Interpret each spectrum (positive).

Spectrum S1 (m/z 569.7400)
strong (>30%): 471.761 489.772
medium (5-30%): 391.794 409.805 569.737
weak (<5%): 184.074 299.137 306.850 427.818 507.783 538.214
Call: Likely inorganic or metal-containing ion. Confidence 0.80. Observed at 2.2 min.

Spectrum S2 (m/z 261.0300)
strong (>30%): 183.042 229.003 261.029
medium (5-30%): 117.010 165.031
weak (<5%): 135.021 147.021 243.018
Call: Likely metal adduct ion. Confidence 0.72. Observed at 2.5 min.

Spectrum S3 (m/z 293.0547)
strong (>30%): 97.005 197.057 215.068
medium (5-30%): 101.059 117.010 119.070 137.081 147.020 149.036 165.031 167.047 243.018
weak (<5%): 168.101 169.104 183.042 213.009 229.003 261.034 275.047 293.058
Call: Likely inorganic or metal-containing ion. This scan alone may not settle the call. Confidence 0.78. Observed at 2.5 min.

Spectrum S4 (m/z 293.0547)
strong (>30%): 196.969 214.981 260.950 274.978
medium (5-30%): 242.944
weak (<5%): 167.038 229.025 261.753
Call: Likely inorganic or metal-containing ion. This scan alone may not settle the call. Confidence 0.78. Observed at 2.5 min.

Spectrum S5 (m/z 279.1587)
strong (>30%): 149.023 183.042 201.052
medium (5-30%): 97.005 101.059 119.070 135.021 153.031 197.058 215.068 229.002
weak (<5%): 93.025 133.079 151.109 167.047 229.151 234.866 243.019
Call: Tentative composition C16H23O4+. Observed at 2.5 min.

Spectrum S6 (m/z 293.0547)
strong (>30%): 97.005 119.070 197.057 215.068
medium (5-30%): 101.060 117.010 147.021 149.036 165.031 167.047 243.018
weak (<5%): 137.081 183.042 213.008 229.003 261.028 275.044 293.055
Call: Likely inorganic or metal-containing ion. This scan alone may not settle the call. Confidence 0.78. Observed at 2.3 min.

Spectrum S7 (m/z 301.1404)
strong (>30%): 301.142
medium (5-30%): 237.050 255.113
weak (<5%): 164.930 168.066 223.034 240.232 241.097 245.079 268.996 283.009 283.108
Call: Tentative composition C16H22NaO4+. This scan alone may not settle the call. Observed at 2.6 min.

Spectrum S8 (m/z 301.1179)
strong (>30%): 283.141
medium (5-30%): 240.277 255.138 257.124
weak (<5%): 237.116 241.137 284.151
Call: Composition C16H17N2O4+; not identified further. This scan alone may not settle the call. Some main peaks are unassigned, so the spectrum may be mixed. Observed at 2.3 min.

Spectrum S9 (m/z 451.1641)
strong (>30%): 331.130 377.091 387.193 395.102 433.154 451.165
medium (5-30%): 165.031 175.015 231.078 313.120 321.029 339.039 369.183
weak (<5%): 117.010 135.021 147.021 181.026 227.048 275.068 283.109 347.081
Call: Ranked ion formulas (unconfirmed): C19H33O8P2+ 0.32. Mass differences fit H2O to 433.154, C4H8 to 395.102. Observed at 2.5 min.

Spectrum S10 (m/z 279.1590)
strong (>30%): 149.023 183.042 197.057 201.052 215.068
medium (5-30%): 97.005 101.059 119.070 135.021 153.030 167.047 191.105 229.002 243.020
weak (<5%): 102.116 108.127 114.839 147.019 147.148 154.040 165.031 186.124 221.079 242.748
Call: Tentative composition C16H23O4+. This scan alone may not settle the call. Observed at 2.6 min.

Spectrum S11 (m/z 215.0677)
strong (>30%): 97.005 [CH6O3P+ (loss of C5H10O3)] 119.070 [C5H11O3+ (loss of CH5O3P)]
medium (5-30%): 101.059 [C5H9O2+ (loss of CH7O4P)] 137.081 165.031 [C5H10O4P+ (loss of CH6O2)] 215.069 [C6H16O6P+ precursor]
weak (<5%): 106.065
Call: Tentative composition C6H16O6P+. Likely class: Organic phosphonic acids and derivatives. Confidence 0.68. Observed at 2.4 min.

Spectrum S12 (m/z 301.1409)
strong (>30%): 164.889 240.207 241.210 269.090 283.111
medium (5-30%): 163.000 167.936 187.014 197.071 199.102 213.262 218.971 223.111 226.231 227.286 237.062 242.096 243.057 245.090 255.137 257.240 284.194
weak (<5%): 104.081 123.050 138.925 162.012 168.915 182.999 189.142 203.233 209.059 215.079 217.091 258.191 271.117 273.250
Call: Tentative composition C16H22NaO4+. This scan alone may not settle the call. Observed at 2.8 min.

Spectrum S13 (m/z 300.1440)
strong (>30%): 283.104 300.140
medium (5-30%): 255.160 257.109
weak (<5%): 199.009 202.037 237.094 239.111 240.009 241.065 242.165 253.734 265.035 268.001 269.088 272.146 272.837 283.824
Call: Ranked ion formulas (unconfirmed): C14H22NO6+ 0.09. Observed at 2.4 min.

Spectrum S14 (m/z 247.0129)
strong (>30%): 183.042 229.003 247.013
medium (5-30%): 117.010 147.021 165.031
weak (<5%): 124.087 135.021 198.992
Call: C5H13O7P2+; most likely C5H12O7P2 as [M+H]+. No structure assigned. Observed at 2.3 min.

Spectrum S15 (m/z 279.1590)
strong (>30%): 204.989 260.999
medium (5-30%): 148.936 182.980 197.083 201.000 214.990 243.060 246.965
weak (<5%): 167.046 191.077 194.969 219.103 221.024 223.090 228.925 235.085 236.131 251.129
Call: Tentative composition C16H23O4+. This scan alone may not settle the call. Some main peaks are unassigned, so the spectrum may be mixed. Observed at 2.6 min.

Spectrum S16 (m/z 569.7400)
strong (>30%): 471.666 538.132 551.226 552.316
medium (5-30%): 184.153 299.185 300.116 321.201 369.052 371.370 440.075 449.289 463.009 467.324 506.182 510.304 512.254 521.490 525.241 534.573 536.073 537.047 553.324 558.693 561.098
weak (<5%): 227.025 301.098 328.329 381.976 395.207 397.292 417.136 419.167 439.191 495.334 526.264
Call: Likely inorganic or metal-containing ion. This scan alone may not settle the call. Confidence 0.78. Observed at 2.2 min.

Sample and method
Acquired on: LTQ Velos ETD
Method: LC-MS/MS lipidomics positive mode
Run type: pooled QC
Dataset: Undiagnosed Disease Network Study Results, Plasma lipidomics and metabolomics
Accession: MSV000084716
